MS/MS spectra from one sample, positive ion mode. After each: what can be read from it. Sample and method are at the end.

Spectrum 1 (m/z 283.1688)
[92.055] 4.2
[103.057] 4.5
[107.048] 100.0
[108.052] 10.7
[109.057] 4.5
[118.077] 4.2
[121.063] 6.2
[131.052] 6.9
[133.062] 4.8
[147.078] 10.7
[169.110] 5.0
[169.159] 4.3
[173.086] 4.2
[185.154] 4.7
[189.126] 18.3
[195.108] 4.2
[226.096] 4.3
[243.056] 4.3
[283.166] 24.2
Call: Peaks explained: 189.126 C13H17O+, 147.078 C10H11O+, 121.063 C8H9O+, 107.048 C7H7O+. Ion C19H23O2+, likely [M+H]+ of C19H22O2; structure open. Estimated probability 0.74. RT 3.6 min.

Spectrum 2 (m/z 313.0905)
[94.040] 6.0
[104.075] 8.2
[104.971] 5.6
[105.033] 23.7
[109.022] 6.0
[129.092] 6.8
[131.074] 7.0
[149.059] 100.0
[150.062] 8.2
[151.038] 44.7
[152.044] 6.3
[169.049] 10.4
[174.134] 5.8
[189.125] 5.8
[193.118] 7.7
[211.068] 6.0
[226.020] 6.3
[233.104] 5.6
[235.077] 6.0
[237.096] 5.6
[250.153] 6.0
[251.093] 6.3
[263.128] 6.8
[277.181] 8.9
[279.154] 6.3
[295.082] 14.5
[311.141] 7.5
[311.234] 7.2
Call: Precursor loses C6H10O5 to 151.038. Ion formula probably C14H17O8+. This spectrum alone may not be enough to confirm it. Estimated probability 0.55. RT 3.3 min.

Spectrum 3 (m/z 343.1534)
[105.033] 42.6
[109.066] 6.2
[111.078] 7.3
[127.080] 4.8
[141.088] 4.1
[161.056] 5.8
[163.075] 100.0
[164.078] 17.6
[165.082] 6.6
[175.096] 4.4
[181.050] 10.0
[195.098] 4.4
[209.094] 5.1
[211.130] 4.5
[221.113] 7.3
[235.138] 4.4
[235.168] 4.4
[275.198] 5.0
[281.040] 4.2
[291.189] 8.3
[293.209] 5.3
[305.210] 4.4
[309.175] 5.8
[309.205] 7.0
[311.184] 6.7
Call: Peaks explained: 163.075 C10H11O2+, 105.033 C7H5O+. Likely Di(propylene glycol) dibenzoate, CC(COCC(C)OC(=O)c1ccccc1)OC(=O)c1ccccc1 or a close isomer (C20H22O5, [M+H]+). Estimated probability 0.75. RT 3.4 min.
Candidates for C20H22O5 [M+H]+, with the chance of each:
Di(propylene glycol) dibenzoate, CC(COCC(C)OC(=O)c1ccccc1)OC(=O)c1ccccc1 (43%)
2-(2-benzoyloxypropoxy)propyl benzoate, CC(COC(=O)c1ccccc1)OCC(C)OC(=O)c1ccccc1 (13%)
3-(3-benzoyloxypropoxy)propyl benzoate, O=C(OCCCOCCCOC(=O)c1ccccc1)c1ccccc1 (7%)
something else (37%)

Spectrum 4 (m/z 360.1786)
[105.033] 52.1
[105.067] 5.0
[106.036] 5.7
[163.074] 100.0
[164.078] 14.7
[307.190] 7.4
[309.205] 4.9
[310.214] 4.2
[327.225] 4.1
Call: Ion formula probably C20H26NO5+. This ion alone may not settle the call. Estimated probability 0.74. RT 3.4 min.

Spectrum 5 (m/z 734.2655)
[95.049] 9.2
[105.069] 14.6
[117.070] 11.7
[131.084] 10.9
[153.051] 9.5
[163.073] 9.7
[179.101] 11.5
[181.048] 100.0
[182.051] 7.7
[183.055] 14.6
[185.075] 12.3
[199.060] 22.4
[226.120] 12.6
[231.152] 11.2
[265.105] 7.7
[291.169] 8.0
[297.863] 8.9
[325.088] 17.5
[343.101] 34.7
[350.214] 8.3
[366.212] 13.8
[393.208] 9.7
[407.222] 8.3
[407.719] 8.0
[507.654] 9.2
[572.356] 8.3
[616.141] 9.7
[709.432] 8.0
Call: Fragment formulas: 366.212 C16H32NO8+, 343.101 C15H19O9+, 226.120 C15H16NO+, 199.060 C9H11O5+, 181.048 C9H9O4+, 105.069 C8H9+. Ion formula probably C35H44NO16+. Estimated probability 0.59. RT 3.5 min.

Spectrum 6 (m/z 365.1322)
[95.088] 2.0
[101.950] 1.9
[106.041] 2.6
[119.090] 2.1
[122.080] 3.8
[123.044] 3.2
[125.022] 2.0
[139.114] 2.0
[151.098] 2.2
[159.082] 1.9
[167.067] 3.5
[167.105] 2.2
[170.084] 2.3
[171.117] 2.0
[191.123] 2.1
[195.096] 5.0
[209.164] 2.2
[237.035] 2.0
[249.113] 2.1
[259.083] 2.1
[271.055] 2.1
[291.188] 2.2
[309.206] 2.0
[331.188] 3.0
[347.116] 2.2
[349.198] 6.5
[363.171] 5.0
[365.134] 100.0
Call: Ion formula probably C20H22NaO5+. This ion alone may not settle the call. RT 3.3 min.

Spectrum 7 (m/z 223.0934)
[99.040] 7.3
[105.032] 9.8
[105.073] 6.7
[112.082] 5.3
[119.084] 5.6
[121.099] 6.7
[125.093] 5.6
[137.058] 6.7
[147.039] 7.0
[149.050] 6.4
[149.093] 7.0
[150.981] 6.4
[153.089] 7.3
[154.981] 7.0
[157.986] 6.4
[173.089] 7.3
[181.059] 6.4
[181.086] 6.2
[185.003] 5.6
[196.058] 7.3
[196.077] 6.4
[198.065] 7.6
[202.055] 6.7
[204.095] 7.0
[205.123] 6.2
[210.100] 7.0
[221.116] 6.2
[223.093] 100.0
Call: Precursor loses C2H2O3 to 149.093. Ion formula probably C10H16NaO4+. This ion alone may not settle the call. RT 3.4 min.

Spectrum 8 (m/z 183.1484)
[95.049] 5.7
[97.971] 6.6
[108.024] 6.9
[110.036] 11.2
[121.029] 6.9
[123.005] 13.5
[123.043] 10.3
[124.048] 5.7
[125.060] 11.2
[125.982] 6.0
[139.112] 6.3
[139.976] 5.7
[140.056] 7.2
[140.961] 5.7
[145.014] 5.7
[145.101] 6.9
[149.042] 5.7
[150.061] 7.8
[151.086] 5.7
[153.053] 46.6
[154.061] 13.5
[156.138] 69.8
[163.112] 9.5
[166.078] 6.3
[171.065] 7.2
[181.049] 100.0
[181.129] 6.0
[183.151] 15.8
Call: Precursor loses HCN to 156.138. Ion formula probably C10H19N2O+. This scan alone may not settle the call. Much of the strong signal is not assigned to this ion. RT 3.2 min.

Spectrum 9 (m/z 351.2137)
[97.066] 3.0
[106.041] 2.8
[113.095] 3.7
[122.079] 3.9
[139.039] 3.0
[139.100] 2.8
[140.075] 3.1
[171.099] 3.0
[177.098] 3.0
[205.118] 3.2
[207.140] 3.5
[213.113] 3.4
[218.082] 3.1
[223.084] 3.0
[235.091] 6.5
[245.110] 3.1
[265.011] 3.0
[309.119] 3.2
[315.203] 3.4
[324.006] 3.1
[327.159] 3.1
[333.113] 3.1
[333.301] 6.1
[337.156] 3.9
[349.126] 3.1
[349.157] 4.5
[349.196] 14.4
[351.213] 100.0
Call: Ion formula probably C20H31O5+. This scan alone may not settle the call. RT 3.3 min.

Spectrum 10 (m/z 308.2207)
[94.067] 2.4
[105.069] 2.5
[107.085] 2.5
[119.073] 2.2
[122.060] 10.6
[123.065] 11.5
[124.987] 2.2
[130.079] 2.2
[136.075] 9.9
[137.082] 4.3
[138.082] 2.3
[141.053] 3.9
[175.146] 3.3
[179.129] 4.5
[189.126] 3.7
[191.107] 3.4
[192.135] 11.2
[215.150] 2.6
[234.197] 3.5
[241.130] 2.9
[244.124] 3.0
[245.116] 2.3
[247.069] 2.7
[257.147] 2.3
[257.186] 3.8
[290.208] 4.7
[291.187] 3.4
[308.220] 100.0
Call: Precursor loses H2O to 290.208. Ion formula probably C18H30NO3+. This scan alone may not settle the call. Estimated probability 0.73. RT 3.6 min.
Candidates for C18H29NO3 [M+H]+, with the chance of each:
1-hydroxy-12-(5-hydroxy-6-methylpyridin-2-yl)dodecan-6-one, Cc1nc(CCCCCCC(=O)CCCCCO)ccc1O (12%)
something else (88%)

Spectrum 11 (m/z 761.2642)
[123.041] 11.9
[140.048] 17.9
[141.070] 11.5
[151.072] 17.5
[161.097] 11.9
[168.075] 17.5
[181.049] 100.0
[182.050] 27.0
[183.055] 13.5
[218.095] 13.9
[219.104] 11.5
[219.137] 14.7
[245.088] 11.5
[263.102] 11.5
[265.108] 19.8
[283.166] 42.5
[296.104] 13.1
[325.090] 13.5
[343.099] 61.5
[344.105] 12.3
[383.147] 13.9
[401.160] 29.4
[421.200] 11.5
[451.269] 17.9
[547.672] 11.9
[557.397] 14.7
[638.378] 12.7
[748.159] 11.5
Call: Ion C37H45O17+, likely [M+H]+ of C37H44O17; structure open. This scan alone may not settle the call. Estimated probability 0.87. RT 3.5 min.
Candidates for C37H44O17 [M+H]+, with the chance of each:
COc1cc(C(=O)OCC2OC(Oc3c(OC)cc(C4OCC5C(c6cc(OC)c(O)c(OC)c6)OCC45)cc3OC)C(O)C(O)C2O)cc(OC)c1O (in silico) (17%)
something else (83%)

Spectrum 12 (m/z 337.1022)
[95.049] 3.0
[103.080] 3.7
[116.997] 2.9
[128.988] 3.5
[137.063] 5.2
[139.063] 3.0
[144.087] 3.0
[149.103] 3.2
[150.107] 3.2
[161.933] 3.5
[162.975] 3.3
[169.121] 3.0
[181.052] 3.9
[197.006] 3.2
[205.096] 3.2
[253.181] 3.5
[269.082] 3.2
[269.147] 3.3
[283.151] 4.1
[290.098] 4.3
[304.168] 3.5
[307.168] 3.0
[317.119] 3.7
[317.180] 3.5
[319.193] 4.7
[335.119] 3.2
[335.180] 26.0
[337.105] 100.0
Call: Ion formula probably C18H18NaO5+. This ion alone may not settle the call. RT 3.4 min.

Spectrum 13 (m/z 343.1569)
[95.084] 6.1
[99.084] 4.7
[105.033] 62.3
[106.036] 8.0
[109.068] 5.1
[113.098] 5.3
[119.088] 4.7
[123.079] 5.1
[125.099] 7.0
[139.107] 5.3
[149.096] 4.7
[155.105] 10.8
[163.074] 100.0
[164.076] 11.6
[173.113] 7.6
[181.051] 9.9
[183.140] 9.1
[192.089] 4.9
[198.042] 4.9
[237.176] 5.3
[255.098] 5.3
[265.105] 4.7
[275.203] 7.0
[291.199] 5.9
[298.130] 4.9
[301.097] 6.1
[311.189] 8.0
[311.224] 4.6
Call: Fragment formulas: 163.074 C10H11O2+, 105.033 C7H5O+. Likely Di(propylene glycol) dibenzoate, CC(COCC(C)OC(=O)c1ccccc1)OC(=O)c1ccccc1 or a close isomer (C20H22O5, [M+H]+). Estimated probability 0.75. RT 3.5 min.
Candidates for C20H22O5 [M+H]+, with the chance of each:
Di(propylene glycol) dibenzoate, CC(COCC(C)OC(=O)c1ccccc1)OC(=O)c1ccccc1 (43%)
2-(2-benzoyloxypropoxy)propyl benzoate, CC(COC(=O)c1ccccc1)OCC(C)OC(=O)c1ccccc1 (24%)
3-(3-benzoyloxypropoxy)propyl benzoate, O=C(OCCCOCCCOC(=O)c1ccccc1)c1ccccc1 (9%)
something else (24%)

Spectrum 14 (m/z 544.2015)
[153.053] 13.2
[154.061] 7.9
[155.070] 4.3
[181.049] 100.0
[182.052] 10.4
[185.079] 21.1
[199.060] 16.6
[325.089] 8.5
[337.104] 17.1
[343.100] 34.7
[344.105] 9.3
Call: Assigned ions: 343.100 C15H19O9+, 199.060 C9H11O5+, 185.079 C9H13O4+, 181.049 C9H9O4+. [M+NH4]+ of C24H30O13; a weak lead is COc1cc(C(=O)OCC2OC(Oc3cc(OC)c(OC)c(OC)c3)C(O)C(O)C2O)cc(OC)c1O or something close to it. Estimated probability 0.52. RT 3.2 min.
Candidates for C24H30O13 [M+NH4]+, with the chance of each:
COc1cc(C(=O)OCC2OC(Oc3cc(OC)c(OC)c(OC)c3)C(O)C(O)C2O)cc(OC)c1O (38%)
something else (62%)

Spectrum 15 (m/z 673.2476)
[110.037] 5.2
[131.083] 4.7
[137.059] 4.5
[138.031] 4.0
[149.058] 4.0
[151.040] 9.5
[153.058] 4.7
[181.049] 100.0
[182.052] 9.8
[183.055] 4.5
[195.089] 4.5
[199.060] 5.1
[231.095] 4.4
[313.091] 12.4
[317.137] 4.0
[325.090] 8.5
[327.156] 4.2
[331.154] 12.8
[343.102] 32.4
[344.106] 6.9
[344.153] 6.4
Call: Peaks explained: 343.102 C15H19O9+, 331.154 C19H23O5+, 313.091 C14H17O8+, 181.049 C9H9O4+. Ion C34H41O14+, likely [M+H]+ of C34H40O14; structure open. Estimated probability 0.82. RT 3.4 min.

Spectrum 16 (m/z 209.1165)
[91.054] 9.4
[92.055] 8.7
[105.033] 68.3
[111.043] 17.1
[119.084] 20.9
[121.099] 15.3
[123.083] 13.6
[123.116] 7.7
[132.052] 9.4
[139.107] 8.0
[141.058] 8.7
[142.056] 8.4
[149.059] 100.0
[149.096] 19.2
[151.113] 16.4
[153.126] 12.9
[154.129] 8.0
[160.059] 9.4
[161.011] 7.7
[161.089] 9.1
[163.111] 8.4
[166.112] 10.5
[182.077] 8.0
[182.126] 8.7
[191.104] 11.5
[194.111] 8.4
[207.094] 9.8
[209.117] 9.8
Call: Precursor loses H2O to 191.104, C2H4O2 to 149.096. Peaks explained: 149.096 C10H13O+, 149.059 C9H9O2+, 121.099 C9H13+, 119.084 C9H11+, 111.043 C6H7O2+, 105.033 C7H5O+. Ion formula probably C12H17O3+. Estimated probability 0.83. RT 3.3 min.
Candidates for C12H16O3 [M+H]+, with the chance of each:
2-propan-2-yloxyethyl benzoate, CC(C)OCCOC(=O)c1ccccc1 (10%)
something else (90%)

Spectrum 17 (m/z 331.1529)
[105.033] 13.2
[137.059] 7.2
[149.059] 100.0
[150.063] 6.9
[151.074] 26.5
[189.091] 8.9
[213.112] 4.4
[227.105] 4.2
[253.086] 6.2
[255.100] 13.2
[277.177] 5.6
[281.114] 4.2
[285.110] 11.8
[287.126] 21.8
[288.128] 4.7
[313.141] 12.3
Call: Precursor loses H2O to 313.141, C2H6O to 285.110. Main product ions: 313.141 C19H21O4+, 287.126 C17H19O4+, 255.100 C16H15O3+, 151.074 C9H11O2+, 149.059 C9H9O2+, 105.033 C7H5O+. Ion C19H23O5+, likely [M+H]+ of C19H22O5; structure open. Estimated probability 0.84. RT 3.3 min.

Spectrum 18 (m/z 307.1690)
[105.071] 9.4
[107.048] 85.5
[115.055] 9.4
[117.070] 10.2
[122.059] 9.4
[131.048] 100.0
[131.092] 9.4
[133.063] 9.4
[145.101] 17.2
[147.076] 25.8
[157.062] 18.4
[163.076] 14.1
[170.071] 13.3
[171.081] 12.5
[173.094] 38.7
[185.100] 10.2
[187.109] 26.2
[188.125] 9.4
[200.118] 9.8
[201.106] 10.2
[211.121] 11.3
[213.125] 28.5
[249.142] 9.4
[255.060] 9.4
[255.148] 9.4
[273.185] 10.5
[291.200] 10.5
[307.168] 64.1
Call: Composition C21H23O2+; not identified further. This scan alone may not settle the call. Estimated probability 0.91. RT 3.5 min.

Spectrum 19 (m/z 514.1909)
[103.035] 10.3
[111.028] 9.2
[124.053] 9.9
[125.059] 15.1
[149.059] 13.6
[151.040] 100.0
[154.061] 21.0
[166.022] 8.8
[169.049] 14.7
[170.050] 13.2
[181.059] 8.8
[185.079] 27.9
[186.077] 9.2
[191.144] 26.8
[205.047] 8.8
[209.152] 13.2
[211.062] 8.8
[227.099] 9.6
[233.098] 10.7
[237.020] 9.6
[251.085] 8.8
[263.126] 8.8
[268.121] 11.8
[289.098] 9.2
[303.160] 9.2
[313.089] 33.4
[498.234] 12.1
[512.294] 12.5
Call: Fragments: 313.089 C14H17O8+, 151.040 C8H7O3+. Ion formula probably C23H32NO12+. Estimated probability 0.59. RT 3.3 min.
Candidates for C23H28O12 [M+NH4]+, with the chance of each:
COc1cc(C(=O)OCC2OC(Oc3cc(OC)c(OC)c(OC)c3)C(O)C(O)C2O)ccc1O (20%)
something else (80%)

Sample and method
Sample origin: Homo sapiens
Mass spectrometer: maXis
Material: skin swab
Study: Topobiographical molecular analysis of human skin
